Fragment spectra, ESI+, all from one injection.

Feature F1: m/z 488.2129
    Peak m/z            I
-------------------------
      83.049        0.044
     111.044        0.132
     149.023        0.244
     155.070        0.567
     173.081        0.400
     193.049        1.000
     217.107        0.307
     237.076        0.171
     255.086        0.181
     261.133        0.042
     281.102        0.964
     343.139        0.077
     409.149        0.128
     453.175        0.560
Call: C22H34NO11+; most likely C22H30O11 as [M+NH4]+. No structure assigned. (p = 0.75). Elutes at 413 s.
Peaks:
83.049 = C5H7O+
111.044 = C6H7O2+
149.023 = C8H5O3+
155.070 = C8H11O3+
173.081 = C8H13O4+
193.049 = C10H9O4+
217.107 = C10H17O5+
237.076 = C12H13O5+
255.086 = C12H15O6+
261.133 = C12H21O6+
281.102 = C14H17O6+
343.139 = C16H23O8+
409.149 = C20H25O9+ (C2H9NO2 lost)
453.175 = C22H29O10+ (H2O + NH3 lost)

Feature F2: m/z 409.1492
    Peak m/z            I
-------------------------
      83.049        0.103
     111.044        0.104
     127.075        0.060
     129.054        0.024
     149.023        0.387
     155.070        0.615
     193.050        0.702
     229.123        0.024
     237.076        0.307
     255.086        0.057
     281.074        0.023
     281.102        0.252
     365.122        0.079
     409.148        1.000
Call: [M+H]+ of C20H24O9; a weak lead is O=C1CCCCC(=O)OCCOC(=O)c2ccccc2C(=O)OCCOCCO1 or something close to it. Class: Carboxylic acids and derivatives. (p = 0.51). Elutes at 407 s.
Peaks:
83.049 = C5H7O+
111.044 = C6H7O2+
127.075 = C7H11O2+
149.023 = C8H5O3+
155.070 = C8H11O3+
193.050 = C10H9O4+
237.076 = C12H13O5+
255.086 = C12H15O6+
281.102 = C14H17O6+
365.122 = C18H21O8+ (C2H4O lost)
409.148 = precursor
Structure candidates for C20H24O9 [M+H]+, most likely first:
O=C1CCCCC(=O)OCCOC(=O)c2ccccc2C(=O)OCCOCCO1, p=0.09
O=C1CCCCC(=O)OCCOC(=O)c2cccc(c2)C(=O)OCCOCCO1, p=0.09
none of these, p=0.82

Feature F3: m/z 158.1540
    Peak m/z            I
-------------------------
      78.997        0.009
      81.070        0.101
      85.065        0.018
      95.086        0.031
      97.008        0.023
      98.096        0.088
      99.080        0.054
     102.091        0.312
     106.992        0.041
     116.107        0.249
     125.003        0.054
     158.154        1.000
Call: C9H20NO+; most likely C9H19NO as [M+H]+. No structure assigned. (p = 0.86). Elutes at 408 s.
Peaks:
81.070 = C6H9+ (C3H11NO lost)
85.065 = C5H9O+ (C4H11N lost)
95.086 = C7H11+ (C2H9NO lost)
98.096 = C6H12N+ (C3H8O lost)
99.080 = C6H11O+ (C3H9N lost)
102.091 = C5H12NO+ (C4H8 lost)
116.107 = C6H14NO+ (C3H6 lost)
158.154 = precursor

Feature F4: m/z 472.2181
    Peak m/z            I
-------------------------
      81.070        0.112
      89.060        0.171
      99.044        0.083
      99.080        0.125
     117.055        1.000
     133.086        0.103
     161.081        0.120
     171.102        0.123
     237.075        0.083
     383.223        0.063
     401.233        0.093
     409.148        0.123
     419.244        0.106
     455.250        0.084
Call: C22H34NO10+; most likely C22H30O10 as [M+NH4]+. No structure assigned. (p = 0.80). Elutes at 406 s.
Peaks:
81.070 = C6H9+
89.060 = C4H9O2+
99.044 = C5H7O2+
99.080 = C6H11O+
117.055 = C5H9O3+
133.086 = C6H13O3+
161.081 = C7H13O4+
171.102 = C9H15O3+
237.075 = C12H13O5+
409.148 = C20H25O9+ (C2H9NO lost)

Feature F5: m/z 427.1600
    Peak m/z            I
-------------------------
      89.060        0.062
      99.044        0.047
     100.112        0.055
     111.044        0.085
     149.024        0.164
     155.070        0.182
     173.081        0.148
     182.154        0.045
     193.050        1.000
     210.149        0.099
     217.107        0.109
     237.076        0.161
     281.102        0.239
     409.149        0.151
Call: C20H27O10+; most likely C20H26O10 as [M+H]+. No structure assigned. (p = 0.84). Elutes at 413 s.
Peaks:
89.060 = C4H9O2+
99.044 = C5H7O2+
111.044 = C6H7O2+
149.024 = C8H5O3+
155.070 = C8H11O3+
173.081 = C8H13O4+
193.050 = C10H9O4+
217.107 = C10H17O5+
237.076 = C12H13O5+
281.102 = C14H17O6+
409.149 = C20H25O9+ (H2O lost)

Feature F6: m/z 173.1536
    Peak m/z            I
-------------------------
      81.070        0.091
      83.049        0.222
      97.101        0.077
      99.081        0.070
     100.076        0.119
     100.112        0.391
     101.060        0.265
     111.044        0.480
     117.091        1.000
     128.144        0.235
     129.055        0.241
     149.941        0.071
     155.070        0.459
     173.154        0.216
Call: C10H21O2+; most likely C10H20O2 as [M+H]+. No structure assigned. Elutes at 422 s.

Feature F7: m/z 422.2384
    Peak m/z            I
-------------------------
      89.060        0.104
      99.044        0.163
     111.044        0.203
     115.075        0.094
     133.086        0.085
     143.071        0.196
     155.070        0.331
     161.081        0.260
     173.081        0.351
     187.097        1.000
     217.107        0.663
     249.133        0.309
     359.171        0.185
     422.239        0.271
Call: C19H36NO9+; most likely C19H32O9 as [M+NH4]+. No structure assigned. This scan alone may not settle the call. (p = 0.79). Elutes at 423 s.
Peaks:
89.060 = C4H9O2+
99.044 = C5H7O2+
111.044 = C6H7O2+
115.075 = C6H11O2+
133.086 = C6H13O3+
143.071 = C7H11O3+
155.070 = C8H11O3+
161.081 = C7H13O4+
173.081 = C8H13O4+
187.097 = C9H15O4+
217.107 = C10H17O5+
249.133 = C11H21O6+
359.171 = C17H27O8+ (C2H9NO lost)
422.239 = precursor

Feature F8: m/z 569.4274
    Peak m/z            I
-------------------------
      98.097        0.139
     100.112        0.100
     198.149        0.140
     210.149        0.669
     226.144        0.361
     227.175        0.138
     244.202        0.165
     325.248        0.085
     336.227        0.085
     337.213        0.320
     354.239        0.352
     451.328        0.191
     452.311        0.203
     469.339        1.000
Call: C30H57N4O6+; most likely C30H56N4O6 as [M+H]+. No structure assigned. (p = 0.80). Elutes at 412 s.
Peaks:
98.097 = C6H12N+
100.112 = C6H14N+
198.149 = C11H20NO2+
210.149 = C12H20NO2+
226.144 = C12H20NO3+
227.175 = C12H23N2O2+
244.202 = C12H26N3O2+
325.248 = C18H33N2O3+
336.227 = C18H30N3O3+
337.213 = C18H29N2O4+
354.239 = C18H32N3O4+
451.328 = C24H43N4O4+
452.311 = C24H42N3O5+
469.339 = C24H45N4O5+

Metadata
Source given for the study: environmental samples
Instrument: Q Exactive
Setting: coral reef
Material: reef water dissolved organic matter
Project: Moorea2021 Diel PearlJam Recharge
Accession: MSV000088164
